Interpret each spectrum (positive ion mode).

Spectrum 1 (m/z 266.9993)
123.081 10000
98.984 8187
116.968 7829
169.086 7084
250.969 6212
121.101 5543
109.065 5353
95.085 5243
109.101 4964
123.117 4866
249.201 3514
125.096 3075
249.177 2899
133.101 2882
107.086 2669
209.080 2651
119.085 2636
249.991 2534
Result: Reads as inorganic or metal-containing ion. This scan alone may not settle the call. Confidence 0.75. Elutes at 1918 s.

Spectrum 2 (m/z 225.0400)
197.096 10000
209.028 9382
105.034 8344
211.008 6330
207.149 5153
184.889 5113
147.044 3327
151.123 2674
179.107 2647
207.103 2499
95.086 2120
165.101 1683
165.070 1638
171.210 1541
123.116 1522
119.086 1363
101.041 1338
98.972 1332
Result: No annotation. Elutes at 1931 s.

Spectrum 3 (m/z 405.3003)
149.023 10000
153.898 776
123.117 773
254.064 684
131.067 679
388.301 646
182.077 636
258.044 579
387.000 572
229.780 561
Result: Best ion formula, uncertain: C25H41O4+. Confidence 0.61. Elutes at 1935 s.
Assigned peaks: 123.117 C9H15+; 149.023 C8H5O3+

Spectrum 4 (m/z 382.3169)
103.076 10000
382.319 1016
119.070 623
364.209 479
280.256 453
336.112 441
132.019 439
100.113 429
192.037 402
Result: Fragments with one fitting formula: 119.070 C5H11O3+, 103.076 C5H11O2+. Elutes at 1938 s.

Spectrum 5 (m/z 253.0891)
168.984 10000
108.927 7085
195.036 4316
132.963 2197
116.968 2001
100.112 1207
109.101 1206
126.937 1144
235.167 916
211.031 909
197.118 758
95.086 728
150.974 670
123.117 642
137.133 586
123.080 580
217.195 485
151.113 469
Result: Fragments with one fitting formula: 123.117 C9H15+, 109.101 C8H13+, 95.086 C7H11+. Elutes at 1953 s.

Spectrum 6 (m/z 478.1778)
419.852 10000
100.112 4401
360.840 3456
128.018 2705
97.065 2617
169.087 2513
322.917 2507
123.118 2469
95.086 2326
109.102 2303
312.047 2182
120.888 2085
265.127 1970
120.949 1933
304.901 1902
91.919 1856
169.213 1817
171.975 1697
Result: Fragments with one fitting formula: 109.102 C8H13+, 100.112 C6H14N+, 97.065 C6H9O+, 95.086 C7H11+. Elutes at 1964 s.

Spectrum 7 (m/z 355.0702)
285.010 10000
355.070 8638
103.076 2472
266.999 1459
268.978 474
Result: Reads as siloxane background ion. Confidence 0.95. Elutes at 1969 s.

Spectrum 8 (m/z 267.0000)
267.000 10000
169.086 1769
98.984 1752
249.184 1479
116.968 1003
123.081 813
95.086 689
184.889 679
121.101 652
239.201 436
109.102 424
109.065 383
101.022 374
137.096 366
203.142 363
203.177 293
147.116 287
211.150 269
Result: Not annotated. Elutes at 1983 s.

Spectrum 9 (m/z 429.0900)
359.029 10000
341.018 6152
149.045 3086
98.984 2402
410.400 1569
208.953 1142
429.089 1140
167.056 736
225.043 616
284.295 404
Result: Reads as siloxane background ion. Confidence 0.95. Elutes at 2004 s.

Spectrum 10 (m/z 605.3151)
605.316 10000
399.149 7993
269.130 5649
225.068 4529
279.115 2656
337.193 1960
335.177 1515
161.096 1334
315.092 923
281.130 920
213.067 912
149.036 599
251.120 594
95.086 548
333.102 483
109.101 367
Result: Likely formula C33H50O6P2 ([M+H]+, ion C33H51O6P2+). Class: Benzene and substituted derivatives. Confidence 0.77. Elutes at 2006 s.
Candidates for C33H50O6P2 [M+H]+, with the chance of each: Bis (2,4-di-tert-butylphenyl) pentaerythritol diphosphite, CC(C)(C)c1ccc(OP2OCC3(CO2)COP(Oc2ccc(C(C)(C)C)cc2C(C)(C)C)OC3)c(C(C)(C)C)c1, p=0.30; CC(C)Cc1ccc(OP2OCC3(CO2)COP(Oc2ccc(C(C)(C)C)cc2C(C)(C)C)OC3)c(C(C)(C)C)c1, p=0.04; other, p=0.66
Assigned peaks: 95.086 C7H11+; 109.101 C8H13+; 149.036 C5H10O3P+; 161.096 C11H13O+; 213.067 C10H14O3P+; 225.068 C11H14O3P+; 269.130 C14H22O3P+; 279.115 C15H20O3P+; 281.130 C15H22O3P+; 315.092 C14H21O4P2+; 333.102 C14H23O5P2+; 335.177 C19H28O3P+; 337.193 C19H30O3P+; 399.149 C19H29O5P2+; 605.316 C33H51O6P2+ (precursor)

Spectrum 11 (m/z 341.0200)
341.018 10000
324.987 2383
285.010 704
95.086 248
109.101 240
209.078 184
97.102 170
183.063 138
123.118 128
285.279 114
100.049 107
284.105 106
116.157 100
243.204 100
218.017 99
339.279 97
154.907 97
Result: Fragments with one fitting formula: 123.118 C9H15+, 109.101 C8H13+, 97.102 C7H13+, 95.086 C7H11+. Elutes at 2014 s.

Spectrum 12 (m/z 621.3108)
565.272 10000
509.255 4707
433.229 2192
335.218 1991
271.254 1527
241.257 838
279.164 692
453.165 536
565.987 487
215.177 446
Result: The ion is C33H51O7P2+. This scan alone may not settle the call. Elutes at 2024 s.

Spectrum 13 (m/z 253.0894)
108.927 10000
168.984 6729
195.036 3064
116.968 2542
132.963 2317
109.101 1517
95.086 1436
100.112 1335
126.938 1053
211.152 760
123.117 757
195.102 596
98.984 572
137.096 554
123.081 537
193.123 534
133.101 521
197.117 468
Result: Fragments with one fitting formula: 133.101 C10H13+, 123.117 C9H15+, 109.101 C8H13+, 95.086 C7H11+. Elutes at 2024 s.

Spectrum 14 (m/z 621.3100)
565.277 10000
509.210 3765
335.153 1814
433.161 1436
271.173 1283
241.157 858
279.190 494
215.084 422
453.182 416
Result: The ion is C33H51O7P2+. This scan alone may not settle the call. Much of the strong signal is not assigned to this ion. Elutes at 2087 s.

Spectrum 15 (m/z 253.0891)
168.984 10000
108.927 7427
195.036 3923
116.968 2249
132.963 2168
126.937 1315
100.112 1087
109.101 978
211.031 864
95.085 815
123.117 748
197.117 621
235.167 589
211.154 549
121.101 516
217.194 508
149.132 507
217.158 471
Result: Fragments with one fitting formula: 149.132 C11H17+, 123.117 C9H15+, 121.101 C9H13+, 109.101 C8H13+, 95.085 C7H11+. Elutes at 2088 s.

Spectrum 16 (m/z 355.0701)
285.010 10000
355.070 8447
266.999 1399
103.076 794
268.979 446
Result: Reads as siloxane background ion. Confidence 0.95. Elutes at 2100 s.

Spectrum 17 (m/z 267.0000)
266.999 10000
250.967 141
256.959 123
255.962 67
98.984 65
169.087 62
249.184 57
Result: Reads as inorganic or metal-containing ion. Confidence 0.80. Elutes at 2112 s.

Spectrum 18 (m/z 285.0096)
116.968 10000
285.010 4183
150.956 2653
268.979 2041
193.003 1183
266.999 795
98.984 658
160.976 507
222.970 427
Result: Reads as inorganic or metal-containing ion. Confidence 0.80. Elutes at 2113 s.

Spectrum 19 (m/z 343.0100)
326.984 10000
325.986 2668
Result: Reads as inorganic or metal-containing ion. Confidence 0.80. Elutes at 2120 s.

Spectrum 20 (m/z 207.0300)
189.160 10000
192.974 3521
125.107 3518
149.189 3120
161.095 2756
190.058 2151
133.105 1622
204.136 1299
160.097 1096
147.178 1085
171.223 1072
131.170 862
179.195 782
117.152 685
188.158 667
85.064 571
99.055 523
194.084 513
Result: Not annotated. Elutes at 2142 s.

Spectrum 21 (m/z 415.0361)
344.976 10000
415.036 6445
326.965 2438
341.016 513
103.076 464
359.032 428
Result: Reads as inorganic or metal-containing ion. Confidence 0.80. Elutes at 2142 s.

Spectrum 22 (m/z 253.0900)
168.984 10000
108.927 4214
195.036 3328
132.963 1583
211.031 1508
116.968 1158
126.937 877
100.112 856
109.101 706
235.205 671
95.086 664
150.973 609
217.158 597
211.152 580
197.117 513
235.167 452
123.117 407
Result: Fragments with one fitting formula: 109.101 C8H13+, 95.086 C7H11+. Elutes at 2154 s.

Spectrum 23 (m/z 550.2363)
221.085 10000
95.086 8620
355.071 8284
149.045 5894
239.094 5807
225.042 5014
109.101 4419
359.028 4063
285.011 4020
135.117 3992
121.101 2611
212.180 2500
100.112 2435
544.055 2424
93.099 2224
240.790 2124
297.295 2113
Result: Reads as siloxane background ion. Confidence 0.95. Elutes at 2170 s.

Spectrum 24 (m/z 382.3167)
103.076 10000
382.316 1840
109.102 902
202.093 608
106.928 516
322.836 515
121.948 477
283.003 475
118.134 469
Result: Fragments with one fitting formula: 109.102 C8H13+. Elutes at 2174 s.

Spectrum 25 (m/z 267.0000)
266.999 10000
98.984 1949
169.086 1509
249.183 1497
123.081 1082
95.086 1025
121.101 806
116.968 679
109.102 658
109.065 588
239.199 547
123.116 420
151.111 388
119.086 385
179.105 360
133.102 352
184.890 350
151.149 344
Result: Unassigned. Elutes at 2210 s.

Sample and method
Source: Mus musculus
Mass spectrometer: LTQ Orbitrap Velos
Study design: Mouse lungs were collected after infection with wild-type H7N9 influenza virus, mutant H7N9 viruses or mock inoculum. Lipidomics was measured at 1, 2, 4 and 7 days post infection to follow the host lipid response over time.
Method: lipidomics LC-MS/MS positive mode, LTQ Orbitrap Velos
Time: 4 days
Material: lung
Title: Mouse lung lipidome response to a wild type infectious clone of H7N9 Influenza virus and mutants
